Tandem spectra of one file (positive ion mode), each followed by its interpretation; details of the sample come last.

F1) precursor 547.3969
305.138[100] <C17H21O5+>
193.013[56] <C9H5O5+>
194.015[19]
306.138[13]
224.236[7]
193.103[6]
429.267[6]
197.112[6]
193.057[5]
323.147[5]
225.168[4]
174.998[4]
544.491[4]
507.890[4]
404.697[3]
323.183[3]
437.126[3]
343.220[2]
ID: Likely formula C33H54O6 ([M+H]+, ion C33H55O6+). This scan alone may not settle the call. RT 10.8 min.
Ranked candidates for C33H54O6 [M+H]+: trioctyl benzene-1,2,4-tricarboxylate, CCCCCCCCOC(=O)c1ccc(C(=O)OCCCCCCCC)c(C(=O)OCCCCCCCC)c1 26%; Tris(2-ethylhexyl)trimellitate, CCCCC(CC)COC(=O)c1ccc(C(=O)OCC(CC)CCCC)c(C(=O)OCC(CC)CCCC)c1 24%; something else 50%

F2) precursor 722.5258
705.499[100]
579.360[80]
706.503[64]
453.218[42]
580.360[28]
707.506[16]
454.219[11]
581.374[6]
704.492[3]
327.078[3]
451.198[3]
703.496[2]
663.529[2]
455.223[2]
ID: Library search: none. Ranked ion formulas (unconfirmed): C47H68N3O3+, score 0.47. Neutral losses: NH3 to 705.499. RT 11.1 min.

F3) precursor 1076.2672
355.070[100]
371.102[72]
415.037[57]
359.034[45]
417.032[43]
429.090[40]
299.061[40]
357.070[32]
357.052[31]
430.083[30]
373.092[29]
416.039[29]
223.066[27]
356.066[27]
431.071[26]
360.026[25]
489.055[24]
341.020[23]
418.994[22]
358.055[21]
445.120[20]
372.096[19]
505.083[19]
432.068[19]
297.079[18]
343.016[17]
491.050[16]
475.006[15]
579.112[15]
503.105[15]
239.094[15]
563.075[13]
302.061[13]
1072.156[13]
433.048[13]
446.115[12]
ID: Likely siloxane background ion. This scan alone may not settle the call. RT 10.5 min.

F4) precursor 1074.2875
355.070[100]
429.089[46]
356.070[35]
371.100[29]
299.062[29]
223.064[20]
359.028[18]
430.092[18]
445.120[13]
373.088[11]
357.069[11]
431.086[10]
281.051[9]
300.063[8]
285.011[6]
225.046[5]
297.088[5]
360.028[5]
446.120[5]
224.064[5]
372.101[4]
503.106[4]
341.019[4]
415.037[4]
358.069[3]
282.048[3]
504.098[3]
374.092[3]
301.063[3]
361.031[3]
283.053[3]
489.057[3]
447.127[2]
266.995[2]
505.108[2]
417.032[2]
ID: Likely siloxane background ion. RT 11.0 min.

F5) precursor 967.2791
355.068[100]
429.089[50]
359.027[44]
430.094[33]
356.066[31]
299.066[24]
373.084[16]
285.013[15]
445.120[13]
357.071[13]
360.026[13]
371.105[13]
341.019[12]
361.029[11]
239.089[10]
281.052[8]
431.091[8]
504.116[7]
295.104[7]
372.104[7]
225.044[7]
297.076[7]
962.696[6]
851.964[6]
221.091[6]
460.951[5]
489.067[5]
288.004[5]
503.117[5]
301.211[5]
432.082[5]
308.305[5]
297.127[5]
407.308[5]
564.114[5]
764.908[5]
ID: Likely siloxane background ion. RT 10.9 min.

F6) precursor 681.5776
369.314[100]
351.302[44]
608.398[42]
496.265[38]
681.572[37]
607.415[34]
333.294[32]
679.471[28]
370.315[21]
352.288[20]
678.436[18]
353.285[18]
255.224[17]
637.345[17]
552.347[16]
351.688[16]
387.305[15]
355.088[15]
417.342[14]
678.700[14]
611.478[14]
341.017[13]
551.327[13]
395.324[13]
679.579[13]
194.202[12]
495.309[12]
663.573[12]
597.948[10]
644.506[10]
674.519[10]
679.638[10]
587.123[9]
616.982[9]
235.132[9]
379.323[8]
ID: Tentative composition C40H77N2O6+. Much of the strong signal is not assigned to this ion. RT 11.0 min.

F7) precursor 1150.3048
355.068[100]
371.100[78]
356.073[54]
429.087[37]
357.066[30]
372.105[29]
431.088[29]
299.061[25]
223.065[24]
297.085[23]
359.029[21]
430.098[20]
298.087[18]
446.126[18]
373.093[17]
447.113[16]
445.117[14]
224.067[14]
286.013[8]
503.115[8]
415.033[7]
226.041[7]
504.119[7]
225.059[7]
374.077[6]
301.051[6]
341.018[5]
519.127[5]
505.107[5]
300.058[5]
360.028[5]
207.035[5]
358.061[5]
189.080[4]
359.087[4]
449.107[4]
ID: Likely siloxane background ion. RT 11.2 min.

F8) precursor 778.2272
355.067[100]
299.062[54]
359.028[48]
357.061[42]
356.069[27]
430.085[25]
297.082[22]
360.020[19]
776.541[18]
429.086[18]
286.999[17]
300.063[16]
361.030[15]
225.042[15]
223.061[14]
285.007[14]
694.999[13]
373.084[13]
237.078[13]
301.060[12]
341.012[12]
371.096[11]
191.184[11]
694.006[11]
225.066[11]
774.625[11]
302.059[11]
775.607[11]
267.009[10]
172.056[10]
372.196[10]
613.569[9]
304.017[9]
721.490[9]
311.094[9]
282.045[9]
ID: Likely siloxane background ion. This scan alone may not settle the call. RT 10.6 min.

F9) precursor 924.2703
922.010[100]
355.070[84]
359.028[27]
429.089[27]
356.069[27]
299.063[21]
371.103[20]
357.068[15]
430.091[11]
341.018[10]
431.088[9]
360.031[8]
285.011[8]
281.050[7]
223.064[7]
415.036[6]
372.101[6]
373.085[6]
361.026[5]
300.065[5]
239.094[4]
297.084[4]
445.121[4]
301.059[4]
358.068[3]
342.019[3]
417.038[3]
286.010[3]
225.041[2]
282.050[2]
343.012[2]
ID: Likely siloxane background ion. RT 11.0 min.

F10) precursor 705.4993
579.362[100] <C36H52O4P+>
453.219[67] <C27H34O4P+>
705.501[64] <precursor>
454.223[27]
327.079[27]
580.372[19]
581.366[8]
703.563[7]
251.047[4] <C12H12O4P+>
391.314[4]
377.323[4]
306.024[3]
455.245[3]
616.021[3]
355.066[3]
454.404[3]
328.077[3]
374.258[3]
589.484[3]
208.020[3]
359.319[3]
702.459[3]
673.476[3]
579.604[2]
545.363[2]
703.478[2]
359.024[2]
393.296[2]
674.405[2]
453.371[2]
ID: Tentative composition C45H70O4P+. RT 11.1 min.
Ranked candidates for C45H69O4P [M+H]+: tris(4-nonylphenyl) phosphate, CCCCCCCCCc1ccc(OP(=O)(Oc2ccc(CCCCCCCCC)cc2)Oc2ccc(CCCCCCCCC)cc2)cc1 9%; tris(2-nonylphenyl) phosphate, CCCCCCCCCc1ccccc1OP(=O)(Oc1ccccc1CCCCCCCCC)Oc1ccccc1CCCCCCCCC 4%; something else 87%

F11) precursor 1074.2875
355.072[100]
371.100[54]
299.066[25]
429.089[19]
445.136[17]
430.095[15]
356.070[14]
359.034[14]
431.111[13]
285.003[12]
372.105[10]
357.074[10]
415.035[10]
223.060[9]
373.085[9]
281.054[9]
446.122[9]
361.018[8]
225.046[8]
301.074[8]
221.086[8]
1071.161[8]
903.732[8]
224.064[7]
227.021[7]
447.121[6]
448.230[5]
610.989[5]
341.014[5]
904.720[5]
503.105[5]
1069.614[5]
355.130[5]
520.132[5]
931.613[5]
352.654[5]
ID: Likely siloxane background ion. RT 10.7 min.

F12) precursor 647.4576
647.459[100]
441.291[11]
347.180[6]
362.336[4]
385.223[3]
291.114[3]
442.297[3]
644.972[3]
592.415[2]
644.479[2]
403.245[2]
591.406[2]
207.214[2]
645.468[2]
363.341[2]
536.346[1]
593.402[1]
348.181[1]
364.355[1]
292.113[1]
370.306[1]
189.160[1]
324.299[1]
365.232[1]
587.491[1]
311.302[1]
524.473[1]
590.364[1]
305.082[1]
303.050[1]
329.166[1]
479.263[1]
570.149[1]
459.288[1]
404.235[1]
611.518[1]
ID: Tentative composition C42H64O3P+. This scan alone may not settle the call. RT 10.8 min.

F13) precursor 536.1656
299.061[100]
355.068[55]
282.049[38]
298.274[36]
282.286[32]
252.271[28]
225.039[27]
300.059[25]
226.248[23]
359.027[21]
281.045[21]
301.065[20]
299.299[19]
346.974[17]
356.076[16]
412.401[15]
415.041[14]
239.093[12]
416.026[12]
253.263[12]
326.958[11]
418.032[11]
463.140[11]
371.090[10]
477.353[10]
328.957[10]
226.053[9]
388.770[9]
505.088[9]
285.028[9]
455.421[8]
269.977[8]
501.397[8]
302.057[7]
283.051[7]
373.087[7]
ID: Likely siloxane background ion. This scan alone may not settle the call. RT 10.9 min.

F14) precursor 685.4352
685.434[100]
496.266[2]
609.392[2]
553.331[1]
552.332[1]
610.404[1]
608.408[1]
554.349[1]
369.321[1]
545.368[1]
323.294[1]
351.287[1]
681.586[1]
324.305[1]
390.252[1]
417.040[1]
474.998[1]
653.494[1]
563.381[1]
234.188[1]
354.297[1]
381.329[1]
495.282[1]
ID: Tentative composition C42H63NaO4P+. Another ion of the same compound would help confirm this. RT 11.3 min.

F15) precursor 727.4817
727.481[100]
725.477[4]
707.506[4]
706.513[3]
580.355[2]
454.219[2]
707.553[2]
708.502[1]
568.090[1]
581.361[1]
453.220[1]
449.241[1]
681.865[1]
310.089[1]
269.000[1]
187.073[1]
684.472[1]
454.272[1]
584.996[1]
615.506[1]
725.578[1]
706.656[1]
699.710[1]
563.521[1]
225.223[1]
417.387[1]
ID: Tentative composition C45H69NaO4P+. Another ion of the same compound would help confirm this. RT 11.1 min.

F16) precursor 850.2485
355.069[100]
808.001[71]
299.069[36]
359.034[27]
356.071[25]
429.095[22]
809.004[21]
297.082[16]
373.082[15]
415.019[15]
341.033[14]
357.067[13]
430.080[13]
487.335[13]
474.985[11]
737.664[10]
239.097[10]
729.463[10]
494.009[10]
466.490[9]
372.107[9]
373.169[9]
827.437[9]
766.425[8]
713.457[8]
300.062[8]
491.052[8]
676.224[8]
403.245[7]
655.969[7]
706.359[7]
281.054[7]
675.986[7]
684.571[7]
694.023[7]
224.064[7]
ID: Likely siloxane background ion. This scan alone may not settle the call. RT 11.0 min.

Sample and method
Instrument: maXis
Sample metadata: run type: blank; method: C18 reversed phase, ESI, maXis Q-TOF
Project: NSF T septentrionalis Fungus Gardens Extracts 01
